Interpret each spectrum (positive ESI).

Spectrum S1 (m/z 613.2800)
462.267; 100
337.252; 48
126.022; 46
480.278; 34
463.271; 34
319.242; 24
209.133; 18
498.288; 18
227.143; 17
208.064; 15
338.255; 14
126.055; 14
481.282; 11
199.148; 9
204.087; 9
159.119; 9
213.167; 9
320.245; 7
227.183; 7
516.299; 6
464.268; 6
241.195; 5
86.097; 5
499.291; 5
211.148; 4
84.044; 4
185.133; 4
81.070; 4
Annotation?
[M+NH4]+ of C26H45NO10S2; a weak lead is 3-Sulfocholyltaurine, CC(CCC(=O)NCCS(=O)(=O)O)C1CCC2C3C(O)CC4CC(OS(=O)(=O)O)CCC4(C)C3CC(O)C12C or something close to it. Likely class: Steroids and steroid derivatives. (p = 0.52). It comes off at 214 s.
Annotated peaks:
  84.044 C4H6NO+
  86.097 C5H12N+
  126.022 C2H8NO3S+
  126.055 C6H8NO2+
  199.148 C15H19+
  208.064 C7H14NO4S+
  211.148 C16H19+
  213.167 C13H25S+
  227.143 C16H19O+
  227.183 C14H27S+
  241.195 C18H25+
  516.299 C26H46NO7S+ (loss of H3NO3S)
Candidates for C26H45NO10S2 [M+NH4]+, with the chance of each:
  3-Sulfocholyltaurine, CC(CCC(=O)NCCS(=O)(=O)O)C1CCC2C3C(O)CC4CC(OS(=O)(=O)O)CCC4(C)C3CC(O)C12C, p=0.28
  CC(CCC(=O)NCCS(=O)(=O)O)C1CCC2C3C(OS(=O)(=O)O)CC4CC(O)CCC4(C)C3CC(O)C12C, p=0.14
  CC(CCC(=O)NCCS(=O)(=O)O)C1CCC2C3C(O)CC4CC(O)CCC4(C)C3CC(OS(=O)(=O)O)C12C (in silico), p=0.03
  not listed, p=0.55

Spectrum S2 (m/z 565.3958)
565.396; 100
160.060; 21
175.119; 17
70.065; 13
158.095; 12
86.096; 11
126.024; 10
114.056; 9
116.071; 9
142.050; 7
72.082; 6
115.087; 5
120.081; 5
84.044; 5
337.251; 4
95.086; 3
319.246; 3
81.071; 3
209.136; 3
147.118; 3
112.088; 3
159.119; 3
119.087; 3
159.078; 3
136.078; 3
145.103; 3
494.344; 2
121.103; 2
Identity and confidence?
[M+H]+ of C30H52N4O6; probably Arg-CA, CC(CCC(=O)NC(CCCNC(=N)N)C(=O)O)C1CCC2C3C(O)CC4CC(O)CCC4(C)C3CC(O)C12C or a near isomer. (p = 0.86). It comes off at 215 s.
Annotated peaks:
  70.065 C4H8N+
  72.082 C4H10N+
  81.071 C6H9+
  84.044 C4H6NO+
  86.096 C5H12N+
  95.086 C7H11+
  115.087 C5H11N2O+
  116.071 C5H10NO2+
  120.081 C8H10N+
  142.050 C6H8NO3+
  159.078 C9H9N3+•
  160.060 C6H10NO4+
  175.119 C6H15N4O2+
  494.344 C26H46N4O5+•
  565.396 C30H53N4O6+ precursor

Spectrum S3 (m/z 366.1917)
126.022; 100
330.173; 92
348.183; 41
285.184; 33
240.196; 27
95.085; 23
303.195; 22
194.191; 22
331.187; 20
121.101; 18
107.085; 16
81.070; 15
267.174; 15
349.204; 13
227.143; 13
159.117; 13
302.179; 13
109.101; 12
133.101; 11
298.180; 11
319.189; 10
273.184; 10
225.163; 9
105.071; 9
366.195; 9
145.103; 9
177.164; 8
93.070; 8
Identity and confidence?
C16H32NO6S+; most likely C16H31NO6S as [M+H]+. No structure assigned. A better scan would help confirm this. (p = 0.86). It comes off at 215 s.
Annotated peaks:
  81.070 C6H9+
  93.070 C7H9+
  95.085 C7H11+
  105.071 C8H9+
  107.085 C8H11+
  109.101 C8H13+
  121.101 C9H13+
  126.022 C2H8NO3S+
  133.101 C10H13+
  159.117 C12H15+
  177.164 C13H21+
  194.191 C13H24N+
  240.196 C14H26NO2+
  298.180 C16H26O5+•
  302.179 C15H28NO3S+ (loss of CH2O2 + H2O)
  330.173 C16H28NO4S+ (loss of 2 H2O)
  348.183 C16H30NO5S+ (loss of H2O)
  366.195 C16H32NO6S+ precursor
Candidates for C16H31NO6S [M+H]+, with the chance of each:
  O=C(O)CCCCCCCCCCCCC(=O)NCCS(=O)(=O)O (in silico), p=0.14
  not listed, p=0.86

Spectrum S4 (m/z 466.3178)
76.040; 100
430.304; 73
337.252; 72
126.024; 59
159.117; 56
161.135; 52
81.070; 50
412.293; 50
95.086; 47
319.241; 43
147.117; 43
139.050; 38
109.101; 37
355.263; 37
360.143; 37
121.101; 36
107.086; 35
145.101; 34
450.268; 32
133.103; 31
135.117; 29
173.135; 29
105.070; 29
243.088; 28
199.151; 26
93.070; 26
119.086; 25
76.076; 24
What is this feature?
[M+H]+ of C26H43NO6; a weak lead is glycohyocholic acid, CC(CCC(=O)NCC(=O)O)C1CCC2C3C(O)C(O)C4CC(O)CCC4(C)C3CCC12C or something close to it. (p = 0.67). It comes off at 216 s.
Annotated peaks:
  76.040 C2H6NO2+
  76.076 C3H10NO+
  81.070 C6H9+
  93.070 C7H9+
  95.086 C7H11+
  105.070 C8H9+
  107.086 C8H11+
  109.101 C8H13+
  119.086 C9H11+
  121.101 C9H13+
  135.117 C10H15+
  145.101 C11H13+
  147.117 C11H15+
  159.117 C12H15+
  243.088 C11H15O6+
  319.241 C24H31+
  337.252 C24H33O+
  355.263 C24H35O2+

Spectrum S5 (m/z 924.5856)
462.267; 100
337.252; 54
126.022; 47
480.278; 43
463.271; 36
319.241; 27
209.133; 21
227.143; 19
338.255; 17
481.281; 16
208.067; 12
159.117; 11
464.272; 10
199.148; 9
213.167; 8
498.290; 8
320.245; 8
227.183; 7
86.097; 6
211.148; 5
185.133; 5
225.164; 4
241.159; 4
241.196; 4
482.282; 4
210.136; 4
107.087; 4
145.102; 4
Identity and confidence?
By mass alone: 159.117 C12H15+, 86.097 C5H12N+. No confident formula. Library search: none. It comes off at 216 s.

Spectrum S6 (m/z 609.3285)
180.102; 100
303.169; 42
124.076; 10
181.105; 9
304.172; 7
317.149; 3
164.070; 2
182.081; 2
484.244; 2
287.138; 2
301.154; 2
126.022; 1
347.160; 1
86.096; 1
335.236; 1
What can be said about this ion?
Best ion formula, uncertain: C33H45N4O7+. (p = 0.87). It comes off at 217 s.
Annotated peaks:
  124.076 C7H10NO+
  180.102 C10H14NO2+
  303.169 C17H23N2O3+

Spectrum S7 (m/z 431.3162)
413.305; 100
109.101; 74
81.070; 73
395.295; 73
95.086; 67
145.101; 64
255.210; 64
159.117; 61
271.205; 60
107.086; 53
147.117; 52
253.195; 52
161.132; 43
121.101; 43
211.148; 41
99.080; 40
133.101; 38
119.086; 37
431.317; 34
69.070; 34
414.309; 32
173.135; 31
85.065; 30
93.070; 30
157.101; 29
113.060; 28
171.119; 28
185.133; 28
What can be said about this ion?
Mass differences fit H2O to 413.305, 2 H2O to 395.295. By mass alone: 161.132 C12H17+, 159.117 C12H15+, 157.101 C12H13+, 147.117 C11H15+, 145.101 C11H13+, 133.101 C10H13+, 121.101 C9H13+, 119.086 C9H11+, 109.101 C8H13+, 107.086 C8H11+, 95.086 C7H11+, 93.070 C7H9+, 81.070 C6H9+, 69.070 C5H9+. No confident formula. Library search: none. It comes off at 217 s.

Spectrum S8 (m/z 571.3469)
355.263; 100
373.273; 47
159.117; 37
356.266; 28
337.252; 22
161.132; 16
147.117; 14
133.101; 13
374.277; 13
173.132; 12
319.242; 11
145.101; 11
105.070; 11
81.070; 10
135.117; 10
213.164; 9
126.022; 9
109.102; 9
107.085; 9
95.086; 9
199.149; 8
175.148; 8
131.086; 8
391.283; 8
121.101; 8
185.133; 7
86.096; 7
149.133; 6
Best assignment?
C30H51O10+; most likely C30H50O10 as [M+H]+. No structure assigned. (p = 0.98). It comes off at 218 s.
Annotated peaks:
  81.070 C6H9+
  95.086 C7H11+
  105.070 C8H9+
  107.085 C8H11+
  109.102 C8H13+
  121.101 C9H13+
  131.086 C10H11+
  133.101 C10H13+
  135.117 C10H15+
  145.101 C11H13+
  147.117 C11H15+
  149.133 C11H17+
  159.117 C12H15+
  161.132 C12H17+
  173.132 C13H17+
  175.148 C13H19+
  185.133 C14H17+
  199.149 C15H19+
  213.164 C16H21+
  373.273 C24H37O3+
  391.283 C24H39O4+
Candidates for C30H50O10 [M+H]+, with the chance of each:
  CC(CCC(=O)O)C1CCC2C3C(O)C(O)C4CC(OC5OC(CO)C(O)C(O)C5O)CCC4(C)C3CCC12C, p=0.10
  CC(CCC(=O)O)C1CCC2C3C(O)C(OC4OC(CO)C(O)C(O)C4O)C4CC(O)CCC4(C)C3CCC12C (in silico), p=0.06
  not listed, p=0.84

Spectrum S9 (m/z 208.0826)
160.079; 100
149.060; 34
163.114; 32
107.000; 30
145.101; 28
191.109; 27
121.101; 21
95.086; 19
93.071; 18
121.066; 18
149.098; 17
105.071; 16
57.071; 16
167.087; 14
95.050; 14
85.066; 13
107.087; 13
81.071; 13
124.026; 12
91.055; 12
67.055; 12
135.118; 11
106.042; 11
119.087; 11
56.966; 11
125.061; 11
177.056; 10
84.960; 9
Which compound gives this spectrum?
Best ion formula, uncertain: C8H18NOS2+. (p = 0.70). It comes off at 218 s.
Annotated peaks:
  57.071 C4H9+
  67.055 C5H7+
  81.071 C6H9+
  85.066 C5H9O+
  91.055 C7H7+
  93.071 C7H9+
  95.050 C6H7O+
  95.086 C7H11+
  105.071 C8H9+
  107.000 C3H7S2+
  107.087 C8H11+
  160.079 C7H14NOS+ (loss of CH4S)
Candidates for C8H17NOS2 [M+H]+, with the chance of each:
  Dihydrolipoamide, NC(=O)CCCCC(S)CCS, p=0.47
  not listed, p=0.53

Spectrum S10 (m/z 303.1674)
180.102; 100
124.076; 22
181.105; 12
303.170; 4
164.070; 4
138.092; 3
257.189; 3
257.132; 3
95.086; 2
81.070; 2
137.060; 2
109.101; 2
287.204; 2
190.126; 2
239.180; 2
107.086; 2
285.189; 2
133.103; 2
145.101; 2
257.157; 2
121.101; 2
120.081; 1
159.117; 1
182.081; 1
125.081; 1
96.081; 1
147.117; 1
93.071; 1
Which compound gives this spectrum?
Best ion formula, uncertain: C17H23N2O3+. (p = 0.53). It comes off at 219 s.
Annotated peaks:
  124.076 C7H10NO+
  180.102 C10H14NO2+
  303.170 C17H23N2O3+ precursor

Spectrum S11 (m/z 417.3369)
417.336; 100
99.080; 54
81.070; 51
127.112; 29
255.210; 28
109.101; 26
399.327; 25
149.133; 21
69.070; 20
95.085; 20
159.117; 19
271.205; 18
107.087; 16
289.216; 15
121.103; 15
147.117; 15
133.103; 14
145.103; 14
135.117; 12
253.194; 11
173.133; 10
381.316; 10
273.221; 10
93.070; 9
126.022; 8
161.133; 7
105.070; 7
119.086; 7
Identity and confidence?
Mass differences fit H2O to 399.327, 2 H2O to 381.316. By mass alone: 173.133 C13H17+, 161.133 C12H17+, 159.117 C12H15+, 149.133 C11H17+, 147.117 C11H15+, 135.117 C10H15+, 119.086 C9H11+, 109.101 C8H13+, 107.087 C8H11+, 105.070 C8H9+, 95.085 C7H11+, 93.070 C7H9+, 81.070 C6H9+, 69.070 C5H9+. No confident formula. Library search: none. It comes off at 220 s.

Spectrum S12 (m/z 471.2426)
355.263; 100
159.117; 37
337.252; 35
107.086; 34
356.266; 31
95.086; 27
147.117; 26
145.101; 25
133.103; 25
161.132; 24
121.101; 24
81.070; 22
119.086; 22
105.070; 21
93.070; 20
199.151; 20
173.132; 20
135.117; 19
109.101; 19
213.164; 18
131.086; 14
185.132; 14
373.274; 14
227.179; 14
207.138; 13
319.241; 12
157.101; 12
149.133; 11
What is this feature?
By mass alone: 173.132 C13H17+, 161.132 C12H17+, 159.117 C12H15+, 157.101 C12H13+, 149.133 C11H17+, 147.117 C11H15+, 145.101 C11H13+, 135.117 C10H15+, 131.086 C10H11+, 121.101 C9H13+, 119.086 C9H11+, 109.101 C8H13+, 107.086 C8H11+, 105.070 C8H9+, 95.086 C7H11+, 93.070 C7H9+, 81.070 C6H9+. No confident formula. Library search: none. It comes off at 222 s.

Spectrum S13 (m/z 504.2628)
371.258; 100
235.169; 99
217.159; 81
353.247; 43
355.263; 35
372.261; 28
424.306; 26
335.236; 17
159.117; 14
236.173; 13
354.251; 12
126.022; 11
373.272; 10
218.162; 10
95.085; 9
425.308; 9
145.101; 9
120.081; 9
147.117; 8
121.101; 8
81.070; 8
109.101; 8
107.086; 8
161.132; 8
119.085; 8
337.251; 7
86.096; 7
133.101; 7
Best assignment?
Best ion formula, uncertain: C24H42NO8S+. It comes off at 222 s.

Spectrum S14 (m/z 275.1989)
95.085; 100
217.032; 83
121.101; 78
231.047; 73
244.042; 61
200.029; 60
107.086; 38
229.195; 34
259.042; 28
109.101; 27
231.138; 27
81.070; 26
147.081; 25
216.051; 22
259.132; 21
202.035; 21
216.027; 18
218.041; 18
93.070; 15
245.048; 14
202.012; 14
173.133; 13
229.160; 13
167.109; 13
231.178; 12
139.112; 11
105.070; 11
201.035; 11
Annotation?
Best ion formula, uncertain: C18H27O2+. It comes off at 222 s.

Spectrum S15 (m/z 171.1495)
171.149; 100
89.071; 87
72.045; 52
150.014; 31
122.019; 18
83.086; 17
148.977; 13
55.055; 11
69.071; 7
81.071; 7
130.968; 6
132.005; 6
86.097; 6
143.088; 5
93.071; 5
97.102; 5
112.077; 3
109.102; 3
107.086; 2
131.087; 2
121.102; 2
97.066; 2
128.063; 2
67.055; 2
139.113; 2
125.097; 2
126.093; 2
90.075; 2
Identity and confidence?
[M+H]+ of C9H18N2O; best candidate, uncertain: 3-Cyclohexyl-1,1-dimethylurea, CN(C)C(=O)NC1CCCCC1. (p = 0.62). It comes off at 223 s.
Annotated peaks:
  55.055 C4H7+
  69.071 C5H9+
  72.045 C3H6NO+ (loss of C6H13N)
  81.071 C6H9+ (loss of C3H10N2O)
  83.086 C6H11+ (loss of C3H8N2O)
  86.097 C5H12N+ (loss of C4H7NO)
  89.071 C3H9N2O+ (loss of C6H10)
  93.071 C7H9+ (loss of C2H10N2O)
  97.102 C7H13+ (loss of C2H6N2O)
  171.149 C9H19N2O+ precursor
Candidates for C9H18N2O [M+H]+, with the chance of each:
  3-Cyclohexyl-1,1-dimethylurea, CN(C)C(=O)NC1CCCCC1, p=0.62
  not listed, p=0.38

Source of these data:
Organism or sample type: Mus musculus
MS platform: Q-Exactive
Preparation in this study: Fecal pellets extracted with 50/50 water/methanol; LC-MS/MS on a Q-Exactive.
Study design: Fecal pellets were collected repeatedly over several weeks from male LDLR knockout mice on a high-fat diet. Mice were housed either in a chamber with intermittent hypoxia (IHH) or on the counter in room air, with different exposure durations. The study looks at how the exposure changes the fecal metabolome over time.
Cage: 10
Dose: 4 weeks
Time: collection 3
Medium: high-fat diet
Treatment: intermittent hypoxia (IHH)
Genotype: LDLR knockout
Material: feces
Latitude and longitude as deposited: 32.84 N, 117.26 W
Setting: In chamber
Extract: 50/50 water/methanol
Project: Mouse Fecal Metabolites
MassIVE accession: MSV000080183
